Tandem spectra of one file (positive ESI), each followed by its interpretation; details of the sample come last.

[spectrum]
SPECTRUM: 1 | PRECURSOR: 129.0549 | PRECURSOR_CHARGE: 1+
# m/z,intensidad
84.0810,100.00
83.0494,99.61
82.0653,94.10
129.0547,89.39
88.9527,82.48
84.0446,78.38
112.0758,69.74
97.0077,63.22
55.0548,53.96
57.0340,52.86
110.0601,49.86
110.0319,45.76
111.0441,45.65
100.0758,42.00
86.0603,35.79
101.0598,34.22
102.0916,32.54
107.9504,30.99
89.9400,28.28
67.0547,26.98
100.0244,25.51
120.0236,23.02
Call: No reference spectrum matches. No formula scored well. Neutral losses: H2O to 111.0441, CO to 101.0598, CH2O2 to 83.0494, C2H2O3 to 55.0548. Low-mass fragments fit 111.0441 C6H7O2+, 101.0598 C5H9O2+, 84.0446 C4H6NO+, 83.0494 C5H7O+, 67.0547 C5H7+, 57.0340 C3H5O+. RT = 585 s

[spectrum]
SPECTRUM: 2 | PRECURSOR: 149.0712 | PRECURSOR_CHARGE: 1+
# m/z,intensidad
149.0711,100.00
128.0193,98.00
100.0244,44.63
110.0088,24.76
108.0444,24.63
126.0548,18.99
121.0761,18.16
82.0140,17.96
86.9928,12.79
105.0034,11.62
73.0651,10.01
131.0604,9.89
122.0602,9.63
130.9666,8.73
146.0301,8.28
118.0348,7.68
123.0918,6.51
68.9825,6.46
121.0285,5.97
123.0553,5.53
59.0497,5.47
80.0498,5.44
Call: The ion is C8H9N2O+. Another ion of the same compound would help confirm this. Much of the strong signal is not assigned to this ion. RT = 600 s

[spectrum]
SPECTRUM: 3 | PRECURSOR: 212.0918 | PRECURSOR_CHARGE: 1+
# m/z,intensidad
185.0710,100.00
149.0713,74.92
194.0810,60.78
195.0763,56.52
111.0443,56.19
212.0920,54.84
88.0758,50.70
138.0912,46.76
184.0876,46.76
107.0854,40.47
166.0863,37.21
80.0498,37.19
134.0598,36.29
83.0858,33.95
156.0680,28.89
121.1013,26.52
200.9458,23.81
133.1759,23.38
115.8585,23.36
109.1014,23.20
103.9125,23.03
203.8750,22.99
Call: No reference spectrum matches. No formula scored well. Neutral losses: H2O to 194.0810, CH2O2 to 166.0863, C2H2O3 to 138.0912, C5H8O4 to 80.0498. Low-mass fragments fit 138.0912 C8H12NO+, 111.0443 C6H7O2+, 109.1014 C8H13+, 107.0854 C8H11+, 88.0758 C4H10NO+, 83.0858 C6H11+, 80.0498 C5H6N+. RT = 588 s

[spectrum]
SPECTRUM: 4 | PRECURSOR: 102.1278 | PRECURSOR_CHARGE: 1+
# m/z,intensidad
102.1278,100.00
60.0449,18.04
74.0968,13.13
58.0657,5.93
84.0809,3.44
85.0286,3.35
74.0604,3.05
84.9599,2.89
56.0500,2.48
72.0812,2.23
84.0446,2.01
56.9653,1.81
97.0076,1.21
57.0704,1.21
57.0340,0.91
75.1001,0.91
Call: Ion formula probably C6H16N+. A better scan would help confirm this. RT = 584 s

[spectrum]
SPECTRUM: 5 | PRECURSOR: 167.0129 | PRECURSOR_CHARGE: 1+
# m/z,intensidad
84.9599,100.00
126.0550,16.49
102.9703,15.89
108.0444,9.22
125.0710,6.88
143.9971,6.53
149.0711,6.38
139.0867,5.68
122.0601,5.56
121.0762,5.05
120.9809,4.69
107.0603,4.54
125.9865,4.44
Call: Reads as calcium adduct ion (CaC5H7N2O2+). Confidence 0.65. RT = 594 s

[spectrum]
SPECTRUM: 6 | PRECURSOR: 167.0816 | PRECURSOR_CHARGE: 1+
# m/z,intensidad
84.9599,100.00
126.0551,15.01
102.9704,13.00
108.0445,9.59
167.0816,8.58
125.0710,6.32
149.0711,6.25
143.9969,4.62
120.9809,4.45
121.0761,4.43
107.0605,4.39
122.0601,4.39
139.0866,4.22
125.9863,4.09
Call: Likely formula C8H10N2O2 ([M+H]+, ion C8H11N2O2+). Much of the strong signal is not assigned to this ion. RT = 599 s

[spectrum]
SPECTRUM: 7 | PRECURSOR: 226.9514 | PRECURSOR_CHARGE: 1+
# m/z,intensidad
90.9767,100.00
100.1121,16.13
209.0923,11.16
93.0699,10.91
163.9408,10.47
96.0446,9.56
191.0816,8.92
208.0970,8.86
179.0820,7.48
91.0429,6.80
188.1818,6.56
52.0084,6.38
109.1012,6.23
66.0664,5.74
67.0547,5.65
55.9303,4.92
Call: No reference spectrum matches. No formula scored well. RT = 592 s

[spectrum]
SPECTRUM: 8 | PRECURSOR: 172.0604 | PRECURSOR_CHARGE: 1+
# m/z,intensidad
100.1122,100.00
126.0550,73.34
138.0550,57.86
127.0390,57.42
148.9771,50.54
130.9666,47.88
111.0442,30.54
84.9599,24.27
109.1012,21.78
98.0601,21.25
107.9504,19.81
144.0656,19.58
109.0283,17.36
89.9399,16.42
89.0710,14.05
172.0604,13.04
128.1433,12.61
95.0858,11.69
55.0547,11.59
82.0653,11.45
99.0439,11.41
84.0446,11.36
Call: The ion is C7H10NO4+. A better scan would help confirm this. RT = 587 s

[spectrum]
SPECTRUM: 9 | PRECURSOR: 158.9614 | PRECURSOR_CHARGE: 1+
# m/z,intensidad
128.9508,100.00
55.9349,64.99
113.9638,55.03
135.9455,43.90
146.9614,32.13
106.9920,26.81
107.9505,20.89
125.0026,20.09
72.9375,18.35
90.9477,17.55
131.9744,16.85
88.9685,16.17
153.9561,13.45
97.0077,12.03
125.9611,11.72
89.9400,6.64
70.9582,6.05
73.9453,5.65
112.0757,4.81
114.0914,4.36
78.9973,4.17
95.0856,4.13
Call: Reads as inorganic or metal-containing ion. Confidence 0.80. RT = 589 s

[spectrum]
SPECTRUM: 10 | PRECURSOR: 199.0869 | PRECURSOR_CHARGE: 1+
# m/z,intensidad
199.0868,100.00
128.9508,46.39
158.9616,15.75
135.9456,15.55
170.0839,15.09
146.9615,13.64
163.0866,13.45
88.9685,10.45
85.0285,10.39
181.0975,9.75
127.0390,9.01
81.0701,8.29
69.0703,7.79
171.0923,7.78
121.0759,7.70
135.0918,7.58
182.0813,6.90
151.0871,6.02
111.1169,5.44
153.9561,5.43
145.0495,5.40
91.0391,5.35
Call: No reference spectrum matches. No formula scored well. Neutral losses: CO to 171.0923. Low-mass fragments fit 171.0923 C11H11N2+, 135.0918 C8H11N2+, 121.0759 C7H9N2+, 111.1169 C8H15+, 81.0701 C6H9+, 69.0703 C5H9+. RT = 586 s

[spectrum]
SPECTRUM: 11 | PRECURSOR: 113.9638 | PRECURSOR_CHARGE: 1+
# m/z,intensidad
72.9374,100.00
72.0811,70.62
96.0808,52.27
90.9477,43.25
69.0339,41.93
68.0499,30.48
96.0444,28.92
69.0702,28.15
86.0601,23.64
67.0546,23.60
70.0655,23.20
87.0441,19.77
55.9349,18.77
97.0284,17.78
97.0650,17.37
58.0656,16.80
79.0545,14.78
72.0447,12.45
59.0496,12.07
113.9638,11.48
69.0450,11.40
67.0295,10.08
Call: Reads as iron adduct ion (FeC2H4NO+). A better scan would help confirm this. Confidence 0.95. RT = 589 s

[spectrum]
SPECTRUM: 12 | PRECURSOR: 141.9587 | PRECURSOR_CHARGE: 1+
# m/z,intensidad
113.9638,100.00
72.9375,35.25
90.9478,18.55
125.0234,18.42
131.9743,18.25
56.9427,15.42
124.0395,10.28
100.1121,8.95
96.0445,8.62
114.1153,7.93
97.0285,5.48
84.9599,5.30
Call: Reads as inorganic or metal-containing ion. Confidence 0.80. RT = 597 s

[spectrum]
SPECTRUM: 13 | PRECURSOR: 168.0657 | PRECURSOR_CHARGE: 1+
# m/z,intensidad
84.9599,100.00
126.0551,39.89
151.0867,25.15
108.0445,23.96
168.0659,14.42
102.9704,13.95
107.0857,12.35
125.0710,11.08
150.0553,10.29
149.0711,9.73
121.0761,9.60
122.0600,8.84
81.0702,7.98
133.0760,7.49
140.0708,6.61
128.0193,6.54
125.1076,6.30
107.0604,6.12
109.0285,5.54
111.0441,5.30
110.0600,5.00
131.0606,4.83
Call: Ion formula probably C8H10NO3+. Much of the strong signal is not assigned to this ion. RT = 593 s

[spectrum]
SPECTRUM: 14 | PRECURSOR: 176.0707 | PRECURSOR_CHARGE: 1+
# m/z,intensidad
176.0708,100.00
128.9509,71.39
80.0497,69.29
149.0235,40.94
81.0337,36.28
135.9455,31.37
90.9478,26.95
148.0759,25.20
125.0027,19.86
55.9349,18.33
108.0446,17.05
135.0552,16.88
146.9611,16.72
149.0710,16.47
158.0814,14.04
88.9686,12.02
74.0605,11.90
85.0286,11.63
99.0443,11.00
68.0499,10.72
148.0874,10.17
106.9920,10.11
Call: Ion formula probably C10H10NO2+. RT = 594 s

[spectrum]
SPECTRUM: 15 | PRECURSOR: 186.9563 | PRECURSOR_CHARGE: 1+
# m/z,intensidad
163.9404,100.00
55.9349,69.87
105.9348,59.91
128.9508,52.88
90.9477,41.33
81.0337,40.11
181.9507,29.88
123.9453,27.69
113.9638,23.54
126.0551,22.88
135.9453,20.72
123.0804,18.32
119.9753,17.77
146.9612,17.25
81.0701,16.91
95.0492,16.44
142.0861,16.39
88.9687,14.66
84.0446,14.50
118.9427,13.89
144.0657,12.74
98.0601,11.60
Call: Reads as inorganic or metal-containing ion. Confidence 0.80. RT = 590 s

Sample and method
Organism or sample type: Homo sapiens
Acquired on: Q Exactive
Material: human milk
Tags: Human milk, Breastmilk
